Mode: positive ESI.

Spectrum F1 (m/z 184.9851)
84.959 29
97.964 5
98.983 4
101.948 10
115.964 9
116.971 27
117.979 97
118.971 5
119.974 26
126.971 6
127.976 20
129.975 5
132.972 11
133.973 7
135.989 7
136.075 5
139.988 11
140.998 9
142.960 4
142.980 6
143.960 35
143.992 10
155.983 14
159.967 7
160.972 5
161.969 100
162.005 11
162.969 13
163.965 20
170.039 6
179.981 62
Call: Reads as inorganic or metal-containing ion. Retention time: 14.7 min.

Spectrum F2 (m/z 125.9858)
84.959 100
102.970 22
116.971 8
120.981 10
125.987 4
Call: Reads as inorganic or metal-containing ion. Retention time: 14.7 min.

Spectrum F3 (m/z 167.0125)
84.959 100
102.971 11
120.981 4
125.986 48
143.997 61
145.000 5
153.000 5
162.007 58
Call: Reads as inorganic or metal-containing ion. Retention time: 14.7 min.

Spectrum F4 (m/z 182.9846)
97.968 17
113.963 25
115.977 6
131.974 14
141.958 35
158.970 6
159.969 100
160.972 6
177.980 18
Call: Reads as inorganic or metal-containing ion. Retention time: 14.8 min.

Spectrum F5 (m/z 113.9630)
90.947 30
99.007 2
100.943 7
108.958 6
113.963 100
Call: Reads as inorganic or metal-containing ion. Retention time: 14.8 min.

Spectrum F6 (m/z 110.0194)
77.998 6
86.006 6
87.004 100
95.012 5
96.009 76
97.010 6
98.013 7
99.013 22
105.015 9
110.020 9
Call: Probably not a sample metabolite as such: magnesium adduct ion, MgC2H7O2Na+. A better scan would help confirm this. Retention time: 14.8 min.

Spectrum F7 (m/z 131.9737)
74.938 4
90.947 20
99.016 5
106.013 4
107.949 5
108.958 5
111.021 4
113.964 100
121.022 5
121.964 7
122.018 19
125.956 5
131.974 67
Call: Reads as inorganic or metal-containing ion. Retention time: 14.8 min.

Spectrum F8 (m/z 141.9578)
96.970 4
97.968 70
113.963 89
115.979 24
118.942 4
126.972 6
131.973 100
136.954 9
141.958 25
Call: Reads as inorganic or metal-containing ion. Retention time: 14.8 min.

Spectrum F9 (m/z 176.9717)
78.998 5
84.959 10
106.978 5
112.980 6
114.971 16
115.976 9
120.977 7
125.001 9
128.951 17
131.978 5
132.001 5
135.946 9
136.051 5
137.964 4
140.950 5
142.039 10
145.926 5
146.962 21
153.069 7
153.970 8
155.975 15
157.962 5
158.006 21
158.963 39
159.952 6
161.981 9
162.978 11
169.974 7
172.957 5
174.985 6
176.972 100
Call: Reads as inorganic or metal-containing ion. Retention time: 14.9 min.

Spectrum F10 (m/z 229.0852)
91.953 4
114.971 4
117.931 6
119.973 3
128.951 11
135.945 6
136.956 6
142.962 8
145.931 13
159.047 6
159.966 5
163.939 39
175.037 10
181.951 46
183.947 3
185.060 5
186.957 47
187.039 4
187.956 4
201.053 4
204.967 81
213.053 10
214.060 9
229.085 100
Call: Likely formula C14H12O3 ([M+H]+, ion C14H13O3+). Some main peaks are unassigned, so the spectrum may be mixed. Retention time: 14.9 min.

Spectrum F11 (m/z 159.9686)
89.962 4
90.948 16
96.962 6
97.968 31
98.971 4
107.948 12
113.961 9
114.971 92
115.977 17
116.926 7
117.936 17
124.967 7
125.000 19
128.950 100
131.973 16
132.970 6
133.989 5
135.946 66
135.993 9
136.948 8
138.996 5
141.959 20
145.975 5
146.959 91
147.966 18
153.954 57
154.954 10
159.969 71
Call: Reads as inorganic or metal-containing ion. Retention time: 14.9 min.

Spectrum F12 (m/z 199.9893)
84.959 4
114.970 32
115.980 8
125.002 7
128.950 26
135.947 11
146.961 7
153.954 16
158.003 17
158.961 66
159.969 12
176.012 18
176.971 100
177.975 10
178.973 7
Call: Reads as inorganic or metal-containing ion. Retention time: 14.9 min.

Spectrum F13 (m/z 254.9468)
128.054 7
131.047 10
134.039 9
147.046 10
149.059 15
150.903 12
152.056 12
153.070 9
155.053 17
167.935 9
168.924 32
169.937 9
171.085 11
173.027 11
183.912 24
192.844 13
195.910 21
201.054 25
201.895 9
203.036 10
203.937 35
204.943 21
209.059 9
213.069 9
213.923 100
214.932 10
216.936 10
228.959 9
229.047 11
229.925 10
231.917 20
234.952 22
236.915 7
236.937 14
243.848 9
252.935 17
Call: Reads as inorganic or metal-containing ion. Retention time: 15.0 min.

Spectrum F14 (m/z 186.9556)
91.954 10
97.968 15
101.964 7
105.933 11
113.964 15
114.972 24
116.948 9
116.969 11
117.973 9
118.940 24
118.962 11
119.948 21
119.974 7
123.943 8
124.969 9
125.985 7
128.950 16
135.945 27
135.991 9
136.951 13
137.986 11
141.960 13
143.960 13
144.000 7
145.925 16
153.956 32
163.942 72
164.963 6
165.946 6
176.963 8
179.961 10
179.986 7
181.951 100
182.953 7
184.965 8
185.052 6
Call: Reads as inorganic or metal-containing ion. Retention time: 15.0 min.

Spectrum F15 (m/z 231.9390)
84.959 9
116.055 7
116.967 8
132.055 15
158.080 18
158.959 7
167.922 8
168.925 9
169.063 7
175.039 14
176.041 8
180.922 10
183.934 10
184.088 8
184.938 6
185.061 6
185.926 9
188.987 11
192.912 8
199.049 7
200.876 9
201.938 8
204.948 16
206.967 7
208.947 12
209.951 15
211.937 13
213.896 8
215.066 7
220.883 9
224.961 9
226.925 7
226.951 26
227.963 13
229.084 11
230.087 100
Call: Reads as inorganic or metal-containing ion. Retention time: 15.0 min.

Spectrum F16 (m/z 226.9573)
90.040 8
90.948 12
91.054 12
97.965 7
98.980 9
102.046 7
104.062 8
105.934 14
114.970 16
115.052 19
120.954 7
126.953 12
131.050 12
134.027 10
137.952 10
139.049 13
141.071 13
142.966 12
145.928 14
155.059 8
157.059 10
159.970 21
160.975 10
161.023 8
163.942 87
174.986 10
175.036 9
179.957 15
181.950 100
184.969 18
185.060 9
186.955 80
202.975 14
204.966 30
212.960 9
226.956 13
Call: Reads as inorganic or metal-containing ion. Retention time: 15.0 min.

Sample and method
Organism: Citrus sinensis
Instrument: maXis 4G
Preparation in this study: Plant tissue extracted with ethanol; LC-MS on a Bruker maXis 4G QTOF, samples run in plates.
Strain: Hamlin
Material: Budwood
Study: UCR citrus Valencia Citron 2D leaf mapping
